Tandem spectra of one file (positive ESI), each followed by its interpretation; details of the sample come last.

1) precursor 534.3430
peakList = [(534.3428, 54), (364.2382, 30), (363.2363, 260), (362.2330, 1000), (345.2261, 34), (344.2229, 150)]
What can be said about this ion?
Formula candidates: C30H48NO7+, score 0.81. If right, neutral C30H47NO7, [M+H]+. If C30H48NO7+: assigned ions: 362.2330 C21H32NO4+, 344.2229 C21H30NO3+. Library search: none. Elutes at 4.9 min.

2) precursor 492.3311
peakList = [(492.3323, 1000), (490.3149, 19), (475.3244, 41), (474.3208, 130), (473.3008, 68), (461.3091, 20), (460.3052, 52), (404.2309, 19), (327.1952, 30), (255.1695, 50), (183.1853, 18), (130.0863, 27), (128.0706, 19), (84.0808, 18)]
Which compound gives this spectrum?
Ion formula probably C28H46NO6+. Elutes at 5.0 min.

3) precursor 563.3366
peakList = [(563.3375, 1000, "precursor"), (561.3367, 59), (439.3238, 263), (438.3214, 760, "C25H44NO5+"), (437.3393, 119), (379.2467, 75, "C22H35O5+"), (361.2385, 71, "C19H37O4S+"), (278.2177, 52), (277.2163, 265, "C18H29O2+"), (144.1025, 111, "C7H14NO2+"), (135.1173, 87, "C10H15+"), (126.0215, 320, "C2H8NO3S+"), (121.1001, 65, "C9H13+"), (85.0286, 95, "C4H5O2+")]
Best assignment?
Ion formula probably C27H51N2O8S+. Elutes at 5.0 min.
Ranked candidates for C27H50N2O8S [M+H]+: C[N+](C)(C)CC(CC(=O)[O-])OC(=O)CCCCCCCC=CCCCCCCCC(=O)NCCS(=O)(=O)O (in silico) 0.18 | not listed 0.82

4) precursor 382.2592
peakList = [(382.2588, 229, "precursor"), (233.1209, 113), (232.1179, 1000, "C10H18NO5+"), (173.0443, 50, "C7H9O5+"), (161.1324, 112, "C12H17+"), (144.1019, 125, "C7H14NO2+"), (135.1169, 66, "C10H15+"), (133.1013, 35), (119.0859, 72, "C9H11+"), (105.0705, 41, "C8H9+"), (95.0855, 49, "C7H11+"), (93.0700, 48, "C7H9+"), (91.0543, 46, "C7H7+"), (85.0285, 241, "C4H5O2+")]
Identity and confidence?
Likely formula C21H35NO5 ([M+H]+, ion C21H36NO5+). Likely class: Fatty Acyls. Elutes at 5.0 min.

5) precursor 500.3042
peakList = [(464.2817, 72, "C26H42NO4S+ (2 H2O lost)"), (328.2151, 63), (275.2013, 157, "C18H27O2+"), (175.1337, 71), (161.1322, 85, "C12H17+"), (159.1161, 57, "C12H15+"), (149.0963, 124, "C10H13O+"), (137.0575, 57), (135.1155, 54), (132.0734, 110), (131.0701, 1000, "C6H11O3+"), (121.1009, 70, "C9H13+"), (117.0907, 75, "C6H13O2+"), (103.0759, 268, "C5H11O2+")]
Identity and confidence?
Ion formula probably C26H46NO6S+. Elutes at 5.1 min.

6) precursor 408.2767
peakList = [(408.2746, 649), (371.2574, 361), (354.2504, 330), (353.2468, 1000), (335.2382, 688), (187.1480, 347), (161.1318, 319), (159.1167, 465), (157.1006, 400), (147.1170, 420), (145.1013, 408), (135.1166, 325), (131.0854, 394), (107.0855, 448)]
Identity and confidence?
Small ions: 161.1318 C12H17+, 159.1167 C12H15+, 157.1006 C12H13+, 147.1170 C11H15+, 145.1013 C11H13+, 135.1166 C10H15+, 131.0854 C10H11+, 107.0855 C8H11+. Formula: undetermined. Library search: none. Elutes at 5.3 min.

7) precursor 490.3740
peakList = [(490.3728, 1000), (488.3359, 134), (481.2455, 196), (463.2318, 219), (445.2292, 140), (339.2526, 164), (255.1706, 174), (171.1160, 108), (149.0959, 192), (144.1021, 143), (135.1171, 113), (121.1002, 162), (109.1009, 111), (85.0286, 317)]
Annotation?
Small ions: 171.1160 C13H15+, 144.1021 C7H14NO2+, 135.1171 C10H15+, 121.1002 C9H13+, 109.1009 C8H13+, 85.0286 C4H5O2+. Formula: undetermined. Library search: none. Elutes at 5.3 min.

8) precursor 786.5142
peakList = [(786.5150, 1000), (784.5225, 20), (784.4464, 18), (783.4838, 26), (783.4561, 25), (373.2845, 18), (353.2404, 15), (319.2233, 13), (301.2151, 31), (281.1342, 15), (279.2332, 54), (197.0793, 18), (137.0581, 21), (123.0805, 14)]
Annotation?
Small ions: 123.0805 C8H11O+. Formula: undetermined. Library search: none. Elutes at 5.4 min.

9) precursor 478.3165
peakList = [(478.3163, 1000, "precursor"), (335.1886, 164), (201.1267, 86, "C14H17O+"), (183.1177, 93, "C14H15+"), (171.1158, 89, "C13H15+"), (159.1163, 151, "C12H15+"), (157.1008, 111, "C12H13+"), (149.0958, 160, "C10H13O+"), (147.1168, 106, "C11H15+"), (145.1010, 102, "C11H13+"), (144.1023, 123, "C7H14NO2+"), (119.0853, 97, "C9H11+"), (105.0692, 117, "C8H9+"), (85.0291, 251, "C4H5O2+")]
What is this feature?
Ion formula probably C27H44NO6+. Elutes at 5.4 min.

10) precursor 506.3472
peakList = [(506.3475, 1000, "precursor"), (504.3642, 7), (489.3363, 8), (488.3381, 18, "C29H46NO5+ (H2O lost)"), (476.3282, 6), (475.3252, 36), (474.3223, 105, "C28H44NO5+ (CH4O lost)"), (456.3136, 8), (442.2967, 7, "C27H40NO4+ (C2H8O2 lost)"), (148.0043, 7), (135.1170, 6, "C10H15+")]
Best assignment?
Ion formula probably C29H48NO6+. Elutes at 5.4 min.
Ranked candidates for C29H47NO6 [M+H]+: COC12CCC(C(O)CN3CCC(CCO)CC3)C1(C)CCC1C2=CC(=O)C2CC(O)C(O)CC21C 0.16 | not listed 0.84

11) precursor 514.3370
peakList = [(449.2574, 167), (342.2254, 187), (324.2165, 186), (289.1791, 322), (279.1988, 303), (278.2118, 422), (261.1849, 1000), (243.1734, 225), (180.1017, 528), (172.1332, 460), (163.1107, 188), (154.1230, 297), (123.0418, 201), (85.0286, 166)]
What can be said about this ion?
Small ions: 172.1332 C9H18NO2+, 154.1230 C9H16NO+, 85.0286 C4H5O2+. Formula: undetermined. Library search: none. Elutes at 5.5 min.

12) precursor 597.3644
peakList = [(457.2567, 100), (355.2624, 70, "C24H35O2+"), (305.1827, 49, "C12H25N4O5+"), (303.1697, 97, "C17H23N2O3+"), (245.1538, 47, "C16H21O2+"), (209.0635, 58), (208.0602, 642, "C10H10NO4+"), (199.1478, 80, "C15H19+"), (190.0503, 436, "C10H8NO3+"), (181.1038, 117), (180.1019, 900, "C10H14NO2+"), (163.0572, 83), (162.0547, 1000, "C9H8NO2+"), (146.0599, 70, "C9H8NO+")]
What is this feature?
[M+H]+ of C33H48N4O6; best candidate, uncertain: Stercobilinogen, CCC1C(=O)NC(Cc2[nH]c(Cc3[nH]c(CC4NC(=O)C(C)C4CC)c(C)c3CCC(=O)O)c(CCC(=O)O)c2C)C1C. Likely class: Tetrapyrroles and derivatives. A better scan would help confirm this. Elutes at 5.5 min.
Ranked candidates for C33H48N4O6 [M+H]+: Stercobilinogen, CCC1C(=O)NC(Cc2[nH]c(Cc3[nH]c(CC4NC(=O)C(C)C4CC)c(C)c3CCC(=O)O)c(CCC(=O)O)c2C)C1C 0.66 | not listed 0.34

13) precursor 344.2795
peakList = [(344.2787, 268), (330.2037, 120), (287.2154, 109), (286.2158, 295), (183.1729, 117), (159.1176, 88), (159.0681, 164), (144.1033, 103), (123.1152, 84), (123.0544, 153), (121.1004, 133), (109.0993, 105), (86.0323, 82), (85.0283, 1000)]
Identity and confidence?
The ion is C19H38NO4+. Elutes at 5.7 min.

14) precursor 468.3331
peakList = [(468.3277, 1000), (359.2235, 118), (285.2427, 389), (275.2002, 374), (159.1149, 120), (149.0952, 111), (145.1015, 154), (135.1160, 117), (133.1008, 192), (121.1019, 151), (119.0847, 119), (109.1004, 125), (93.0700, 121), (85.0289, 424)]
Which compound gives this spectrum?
Small ions: 145.1015 C11H13+, 135.1160 C10H15+, 133.1008 C10H13+, 121.1019 C9H13+, 119.0847 C9H11+, 109.1004 C8H13+, 93.0700 C7H9+, 85.0289 C4H5O2+. Formula candidates: C26H46NO6+, score 0.48. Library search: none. Elutes at 5.9 min.

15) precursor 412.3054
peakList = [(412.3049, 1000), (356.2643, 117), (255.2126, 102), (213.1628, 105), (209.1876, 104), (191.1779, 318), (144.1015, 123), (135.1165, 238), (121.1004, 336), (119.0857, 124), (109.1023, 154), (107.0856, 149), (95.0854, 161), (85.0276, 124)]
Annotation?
Small ions: 135.1165 C10H15+, 121.1004 C9H13+, 119.0857 C9H11+, 107.0856 C8H11+, 95.0854 C7H11+, 85.0276 C4H5O2+. Formula: undetermined. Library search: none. Elutes at 5.9 min.

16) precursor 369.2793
peakList = [(367.2444, 214), (311.2219, 218), (191.1784, 113, "C14H23+"), (173.1298, 107), (159.1166, 144, "C12H15+"), (147.1150, 222), (145.0997, 136), (144.1020, 114), (135.1182, 161), (133.1015, 116, "C10H13+"), (121.1003, 138, "C9H13+"), (119.0860, 103, "C9H11+"), (95.0850, 138, "C7H11+"), (85.0286, 1000, "C4H5O2+")]
Best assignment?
Ion formula probably C25H37O2+. Elutes at 5.9 min.

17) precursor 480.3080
peakList = [(463.2816, 84, "C23H44O7P+ (NH3 lost)"), (355.2623, 228, "C17H40O5P+"), (339.2903, 264, "C21H39O3+"), (313.2729, 1000, "C19H37O3+"), (197.0755, 83), (165.0899, 280, "C10H13O2+"), (155.0099, 164, "C3H8O5P+"), (149.1319, 104, "C11H17+"), (149.0966, 244, "C10H13O+"), (133.1016, 96, "C10H13+"), (123.0786, 82), (123.0429, 109), (109.1016, 104, "C8H13+"), (81.0700, 87, "C6H9+")]
Identity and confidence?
The ion is C23H47NO7P+. Likely class: Glycerophospholipids. A better scan would help confirm this. Elutes at 6.7 min.

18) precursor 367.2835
peakList = [(365.1879, 124), (349.2721, 561, "C22H37O3+ (H2O lost)"), (322.2817, 193), (321.2788, 1000, "C21H37O2+ (CH2O2 lost)"), (237.1098, 119), (209.0769, 191), (181.0826, 114), (179.0691, 105), (149.1319, 177, "C11H17+"), (135.1137, 184), (133.1009, 141, "C10H13+"), (121.1017, 209, "C9H13+"), (95.0858, 215, "C7H11+"), (93.0685, 148)]
Which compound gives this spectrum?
Ion formula probably C22H39O4+. Possibly formed in the source. Elutes at 7.0 min.

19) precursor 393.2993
peakList = [(391.2532, 84), (391.1783, 70), (375.2896, 164, "C24H39O3+ (H2O lost)"), (347.2932, 68, "C23H39O2+ (CH2O2 lost)"), (221.1149, 88), (209.0793, 73), (163.0737, 124), (149.0202, 71), (137.0966, 88, "C9H13O+"), (137.0594, 101, "C8H9O2+"), (135.1149, 69), (124.0471, 88), (123.0443, 1000, "C7H7O2+"), (109.0996, 76)]
Which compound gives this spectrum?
Likely formula C24H40O4 ([M+H]+, ion C24H41O4+). A better scan would help confirm this. Elutes at 7.4 min.

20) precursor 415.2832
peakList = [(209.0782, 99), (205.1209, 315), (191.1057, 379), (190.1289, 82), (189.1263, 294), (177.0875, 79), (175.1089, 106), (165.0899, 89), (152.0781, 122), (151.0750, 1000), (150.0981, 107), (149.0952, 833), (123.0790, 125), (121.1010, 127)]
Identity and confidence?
Small ions: 121.1010 C9H13+. Formula: undetermined. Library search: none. Elutes at 7.9 min.

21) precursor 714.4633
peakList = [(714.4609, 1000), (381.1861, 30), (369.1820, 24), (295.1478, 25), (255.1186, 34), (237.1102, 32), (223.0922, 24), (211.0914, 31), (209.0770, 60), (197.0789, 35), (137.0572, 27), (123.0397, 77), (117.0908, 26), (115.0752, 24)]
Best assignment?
Formula: undetermined. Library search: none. Elutes at 8.3 min.

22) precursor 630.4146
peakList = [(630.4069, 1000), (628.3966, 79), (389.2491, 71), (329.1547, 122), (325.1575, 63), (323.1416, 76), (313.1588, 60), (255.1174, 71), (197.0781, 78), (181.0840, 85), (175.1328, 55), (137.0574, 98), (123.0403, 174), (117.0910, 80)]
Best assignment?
Small ions: 117.0910 C6H13O2+. Formula: undetermined. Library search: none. Elutes at 8.9 min.

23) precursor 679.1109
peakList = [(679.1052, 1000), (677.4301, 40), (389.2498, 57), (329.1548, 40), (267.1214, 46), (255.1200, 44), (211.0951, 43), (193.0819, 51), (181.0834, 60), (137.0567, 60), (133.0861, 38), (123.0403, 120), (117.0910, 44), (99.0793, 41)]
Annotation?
Small ions: 133.0861 C6H13O3+, 117.0910 C6H13O2+. Commonly read as 133.0861 (polyethylene glycol unit), though other structures fit. Formula: undetermined. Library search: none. Elutes at 9.0 min.

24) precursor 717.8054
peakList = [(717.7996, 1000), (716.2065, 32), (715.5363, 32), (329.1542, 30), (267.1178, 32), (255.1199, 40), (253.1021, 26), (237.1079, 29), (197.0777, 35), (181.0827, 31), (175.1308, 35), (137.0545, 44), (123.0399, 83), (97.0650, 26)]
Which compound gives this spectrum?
Small ions: 97.0650 C6H9O+. Formula: undetermined. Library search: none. Elutes at 9.3 min.

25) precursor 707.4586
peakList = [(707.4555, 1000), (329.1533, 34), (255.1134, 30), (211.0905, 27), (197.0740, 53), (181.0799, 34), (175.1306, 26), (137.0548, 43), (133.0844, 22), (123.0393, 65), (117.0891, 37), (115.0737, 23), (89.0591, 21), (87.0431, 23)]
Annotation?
Small ions: 89.0591 C4H9O2+, 87.0431 C4H7O2+. Commonly read as 89.0591 (polyethylene glycol unit), though other structures fit. Formula: undetermined. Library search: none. Elutes at 9.5 min.

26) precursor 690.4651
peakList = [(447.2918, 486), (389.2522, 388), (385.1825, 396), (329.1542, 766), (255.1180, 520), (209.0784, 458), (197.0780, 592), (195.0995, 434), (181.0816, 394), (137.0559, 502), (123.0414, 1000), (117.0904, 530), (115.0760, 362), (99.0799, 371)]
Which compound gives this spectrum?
Small ions: 115.0760 C6H11O2+. Formula: undetermined. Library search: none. Elutes at 9.8 min.

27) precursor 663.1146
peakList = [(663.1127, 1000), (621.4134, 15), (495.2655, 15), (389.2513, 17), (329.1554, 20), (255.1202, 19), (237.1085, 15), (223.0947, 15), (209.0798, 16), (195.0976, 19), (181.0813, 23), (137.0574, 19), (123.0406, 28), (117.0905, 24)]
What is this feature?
Ion formula probably C27H28NaO18+. Elutes at 10.3 min.

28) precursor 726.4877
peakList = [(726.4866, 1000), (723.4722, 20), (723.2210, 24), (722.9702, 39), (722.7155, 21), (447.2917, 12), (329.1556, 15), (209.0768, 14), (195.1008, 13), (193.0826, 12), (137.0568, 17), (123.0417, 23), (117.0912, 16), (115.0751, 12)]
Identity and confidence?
Small ions: 117.0912 C6H13O2+. Formula: undetermined. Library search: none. Elutes at 10.3 min.

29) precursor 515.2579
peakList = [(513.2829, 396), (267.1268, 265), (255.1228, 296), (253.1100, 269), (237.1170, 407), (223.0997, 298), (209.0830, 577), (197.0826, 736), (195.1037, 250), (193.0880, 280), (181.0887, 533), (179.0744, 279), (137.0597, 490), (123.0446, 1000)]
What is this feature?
Small ions: 123.0446 C7H7O2+. Formula candidates: C28H39N2O5S+, score 0.09. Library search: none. Elutes at 11.9 min.

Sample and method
Organism: Mus musculus
Mass spectrometer: maXis
Preparation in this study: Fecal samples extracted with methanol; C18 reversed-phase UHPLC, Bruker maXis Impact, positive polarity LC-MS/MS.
Extract: methanol
Method: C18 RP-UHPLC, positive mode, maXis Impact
Material: feces
Dataset: SEED Mouse Fecal
Keywords: mouse, fecal, SEED
